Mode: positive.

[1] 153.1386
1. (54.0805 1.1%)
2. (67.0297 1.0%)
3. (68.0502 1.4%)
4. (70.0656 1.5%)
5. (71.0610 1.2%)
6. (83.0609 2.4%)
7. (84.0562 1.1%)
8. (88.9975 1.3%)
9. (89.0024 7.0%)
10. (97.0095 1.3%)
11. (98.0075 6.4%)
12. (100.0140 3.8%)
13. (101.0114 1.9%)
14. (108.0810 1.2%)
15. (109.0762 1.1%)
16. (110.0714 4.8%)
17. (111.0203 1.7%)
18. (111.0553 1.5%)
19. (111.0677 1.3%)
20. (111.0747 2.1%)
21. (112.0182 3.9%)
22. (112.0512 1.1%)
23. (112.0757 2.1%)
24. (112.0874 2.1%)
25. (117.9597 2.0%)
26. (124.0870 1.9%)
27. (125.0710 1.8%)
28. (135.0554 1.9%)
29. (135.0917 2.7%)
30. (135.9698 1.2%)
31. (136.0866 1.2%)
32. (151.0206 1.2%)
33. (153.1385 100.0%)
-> The ion is C9H17N2+. A better scan would help confirm this. It comes off at 11.7 min.

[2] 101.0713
1. (59.0612 100.0%) = C2H7N2+
2. (60.0452 27.7%) = C2H6NO+
3. (84.0450 9.4%) = C4H6NO+
4. (101.0714 15.6%) = C4H9N2O+ precursor
-> C4H9N2O+; most likely C4H8N2O as [M+H]+. No structure assigned. Likely class: Carboxylic acids and derivatives. Confidence 0.82. It comes off at 11.8 min.
Candidates for C4H8N2O [M+H]+, with the chance of each: N-(1-aminoethylidene)acetamide, CC(=O)N=C(C)N (0.20); N-(methyliminomethyl)acetamide, CN=CNC(C)=O (0.05); something else (0.75)

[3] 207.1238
1. (58.0658 5.6%) = C3H8N+
2. (83.0609 21.0%) = C4H7N2+
3. (84.0447 5.3%) = C4H6NO+
4. (107.0606 5.2%) = C6H7N2+
5. (115.9644 100.0%)
6. (116.9720 5.1%)
7. (123.0445 4.4%)
8. (124.0871 38.9%) = C6H10N3+
9. (125.0714 5.0%) = C6H9N2O+
10. (133.9747 51.1%)
11. (148.0868 26.9%) = C8H10N3+
12. (149.0709 5.2%) = C8H9N2O+
13. (150.0661 4.3%) = C7H8N3O+
14. (156.9908 8.2%)
15. (165.1134 94.8%) = C8H13N4+
16. (165.9907 6.7%)
17. (166.0975 35.9%) = C8H12N3O+
18. (166.1174 5.3%)
19. (184.0012 12.3%)
20. (190.0977 10.4%) = C10H12N3O+
21. (207.1246 36.6%) = C10H15N4O+ precursor
-> The ion is C10H15N4O+. Confidence 0.95. It comes off at 11.8 min.

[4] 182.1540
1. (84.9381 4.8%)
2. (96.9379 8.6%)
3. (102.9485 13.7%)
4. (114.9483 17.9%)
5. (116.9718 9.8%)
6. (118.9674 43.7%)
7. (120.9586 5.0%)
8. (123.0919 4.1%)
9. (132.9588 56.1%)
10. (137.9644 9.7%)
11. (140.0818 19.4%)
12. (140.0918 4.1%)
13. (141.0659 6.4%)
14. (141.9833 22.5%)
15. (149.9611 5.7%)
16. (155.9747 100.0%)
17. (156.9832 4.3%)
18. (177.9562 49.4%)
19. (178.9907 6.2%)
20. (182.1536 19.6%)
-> Best ion formula, uncertain: C11H20NO+. The call may need more than this one scan. Some main peaks are unassigned, so the spectrum may be mixed. It comes off at 11.8 min.

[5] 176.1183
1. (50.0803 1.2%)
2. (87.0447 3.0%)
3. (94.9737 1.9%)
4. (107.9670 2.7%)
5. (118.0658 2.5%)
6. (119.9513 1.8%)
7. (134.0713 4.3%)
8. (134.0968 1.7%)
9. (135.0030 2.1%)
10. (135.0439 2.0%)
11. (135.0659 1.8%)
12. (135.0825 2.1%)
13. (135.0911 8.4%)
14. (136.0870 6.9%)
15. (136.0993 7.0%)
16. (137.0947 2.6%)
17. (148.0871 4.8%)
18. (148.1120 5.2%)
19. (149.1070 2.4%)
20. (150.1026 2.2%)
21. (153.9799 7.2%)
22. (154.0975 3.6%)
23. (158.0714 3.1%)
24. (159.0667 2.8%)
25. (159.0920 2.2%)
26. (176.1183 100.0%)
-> Best ion formula, uncertain: C10H14N3+. It comes off at 11.8 min.

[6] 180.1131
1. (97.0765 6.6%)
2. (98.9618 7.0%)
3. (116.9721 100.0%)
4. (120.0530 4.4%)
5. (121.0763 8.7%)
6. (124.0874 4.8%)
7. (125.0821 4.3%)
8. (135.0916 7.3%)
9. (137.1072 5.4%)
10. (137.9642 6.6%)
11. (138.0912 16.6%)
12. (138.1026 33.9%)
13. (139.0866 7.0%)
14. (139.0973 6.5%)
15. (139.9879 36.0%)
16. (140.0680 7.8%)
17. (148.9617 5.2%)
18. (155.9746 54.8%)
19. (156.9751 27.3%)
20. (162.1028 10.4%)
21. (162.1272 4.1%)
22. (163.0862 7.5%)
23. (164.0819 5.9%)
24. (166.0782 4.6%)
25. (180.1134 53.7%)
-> C9H14N3O+; most likely C9H13N3O as [M+H]+. No structure assigned. Some main peaks are unassigned, so the spectrum may be mixed. It comes off at 11.8 min.

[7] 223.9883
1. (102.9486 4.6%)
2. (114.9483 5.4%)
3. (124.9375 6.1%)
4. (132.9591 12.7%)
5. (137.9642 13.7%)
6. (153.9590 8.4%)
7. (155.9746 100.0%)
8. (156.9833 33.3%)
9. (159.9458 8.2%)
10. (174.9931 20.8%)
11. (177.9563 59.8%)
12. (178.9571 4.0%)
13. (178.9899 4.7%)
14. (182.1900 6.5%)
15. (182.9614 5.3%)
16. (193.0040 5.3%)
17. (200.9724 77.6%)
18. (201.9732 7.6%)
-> Likely inorganic or metal-containing ion. Confidence 0.80. It comes off at 11.8 min.

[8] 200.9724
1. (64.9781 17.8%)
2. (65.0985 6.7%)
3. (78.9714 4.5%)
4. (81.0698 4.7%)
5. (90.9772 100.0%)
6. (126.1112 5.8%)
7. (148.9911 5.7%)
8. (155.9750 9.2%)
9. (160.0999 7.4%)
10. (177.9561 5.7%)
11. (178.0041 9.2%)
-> Likely inorganic or metal-containing ion. Confidence 0.80. It comes off at 11.8 min.

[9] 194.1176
1. (58.0659 19.3%) = C3H8N+
2. (93.0705 4.3%) = C7H9+
3. (107.0493 3.5%) = C7H7O+
4. (107.0854 2.7%) = C8H11+
5. (111.0916 2.7%)
6. (124.0869 3.1%)
7. (135.0441 57.1%) = C8H7O2+
8. (135.0916 4.6%)
9. (135.1165 6.9%) = C10H15+
10. (136.0468 2.4%)
11. (136.0867 4.1%)
12. (152.0806 2.4%)
13. (152.1180 5.0%)
14. (152.1429 2.9%)
15. (194.1166 100.0%) = C11H16NO2+ precursor
-> Tentatively (4-carboxyphenyl)methyl-trimethylazanium, C[N+](C)(C)Cc1ccc(C(=O)O)cc1 (C11H16NO2, [M]+). Confidence 0.52. It comes off at 11.8 min.
Candidates for C11H16NO2 [M]+, with the chance of each: (4-carboxyphenyl)methyl-trimethylazanium, C[N+](C)(C)Cc1ccc(C(=O)O)cc1 (0.52); (3-carboxyphenyl)methyl-trimethylazanium, C[N+](C)(C)Cc1cccc(C(=O)O)c1 (0.06); something else (0.42)

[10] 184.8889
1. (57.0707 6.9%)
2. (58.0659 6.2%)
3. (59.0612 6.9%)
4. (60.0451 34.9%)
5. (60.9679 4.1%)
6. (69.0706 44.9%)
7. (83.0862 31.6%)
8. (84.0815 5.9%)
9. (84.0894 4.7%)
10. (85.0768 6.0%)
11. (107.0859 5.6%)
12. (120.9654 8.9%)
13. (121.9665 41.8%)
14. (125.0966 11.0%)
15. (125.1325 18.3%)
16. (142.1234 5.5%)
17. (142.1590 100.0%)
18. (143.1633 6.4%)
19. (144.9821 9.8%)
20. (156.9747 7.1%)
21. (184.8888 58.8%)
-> Likely inorganic or metal-containing ion. A better scan would help confirm this. Confidence 0.78. It comes off at 11.8 min.

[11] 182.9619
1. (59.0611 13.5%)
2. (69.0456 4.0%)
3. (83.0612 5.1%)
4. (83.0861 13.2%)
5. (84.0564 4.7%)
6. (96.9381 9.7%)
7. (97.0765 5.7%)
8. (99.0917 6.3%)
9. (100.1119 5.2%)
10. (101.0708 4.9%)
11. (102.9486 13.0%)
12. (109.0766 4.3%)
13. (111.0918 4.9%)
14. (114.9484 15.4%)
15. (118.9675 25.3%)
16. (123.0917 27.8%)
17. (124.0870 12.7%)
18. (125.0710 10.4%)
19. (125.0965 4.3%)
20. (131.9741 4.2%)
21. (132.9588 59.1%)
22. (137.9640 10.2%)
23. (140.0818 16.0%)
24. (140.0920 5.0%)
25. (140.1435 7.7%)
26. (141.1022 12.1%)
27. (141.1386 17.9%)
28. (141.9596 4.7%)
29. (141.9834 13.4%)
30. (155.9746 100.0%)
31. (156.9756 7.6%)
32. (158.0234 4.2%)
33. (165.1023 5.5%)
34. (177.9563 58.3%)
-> Likely inorganic or metal-containing ion. Confidence 0.80. It comes off at 11.8 min.

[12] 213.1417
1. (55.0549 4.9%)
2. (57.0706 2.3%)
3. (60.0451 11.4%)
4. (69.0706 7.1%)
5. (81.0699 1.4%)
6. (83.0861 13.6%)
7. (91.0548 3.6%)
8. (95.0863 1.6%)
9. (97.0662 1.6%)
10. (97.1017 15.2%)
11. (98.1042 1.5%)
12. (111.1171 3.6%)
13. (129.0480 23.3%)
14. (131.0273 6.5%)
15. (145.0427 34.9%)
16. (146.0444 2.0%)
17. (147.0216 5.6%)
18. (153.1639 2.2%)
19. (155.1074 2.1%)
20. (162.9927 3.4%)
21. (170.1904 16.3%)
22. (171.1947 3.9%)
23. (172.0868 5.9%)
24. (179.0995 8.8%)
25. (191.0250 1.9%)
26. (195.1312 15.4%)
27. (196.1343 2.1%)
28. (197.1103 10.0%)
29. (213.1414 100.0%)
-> Losses from the precursor: H2O to 195.1312. Formula: undetermined. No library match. It comes off at 11.8 min.

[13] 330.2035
1. (83.0609 13.1%) = C4H7N2+
2. (124.0871 86.8%) = C6H10N3+
3. (148.0870 15.6%) = C8H10N3+
4. (165.1134 79.2%) = C8H13N4+
5. (166.0975 21.7%) = C8H12N3O+
6. (207.1240 100.0%) = C10H15N4O+
7. (208.1276 7.3%)
8. (230.1396 6.6%) = C12H16N5+
-> Best ion formula, uncertain: C16H24N7O+. This ion alone may not settle the call. Confidence 0.54. It comes off at 11.8 min.

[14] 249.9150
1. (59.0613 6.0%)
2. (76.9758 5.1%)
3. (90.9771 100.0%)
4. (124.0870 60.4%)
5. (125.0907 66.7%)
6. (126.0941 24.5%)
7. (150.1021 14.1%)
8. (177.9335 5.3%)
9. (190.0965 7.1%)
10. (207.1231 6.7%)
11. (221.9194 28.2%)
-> Likely inorganic or metal-containing ion. A better scan would help confirm this. Confidence 0.78. It comes off at 11.8 min.

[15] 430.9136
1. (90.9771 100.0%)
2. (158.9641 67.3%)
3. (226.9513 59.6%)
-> Reads as salt cluster ion (C6H6O12Na7+). Confidence 0.84. It comes off at 11.8 min.

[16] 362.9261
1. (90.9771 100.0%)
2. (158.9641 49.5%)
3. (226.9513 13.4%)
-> Reads as salt cluster ion (C5H5O10Na6+). Confidence 0.94. It comes off at 11.8 min.

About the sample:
MS platform: Q Exactive
Sample metadata: method: C18 reverse phase, positive mode, Q Exactive; run type: blank
Data set: ONR Primary - Stool and Plasma
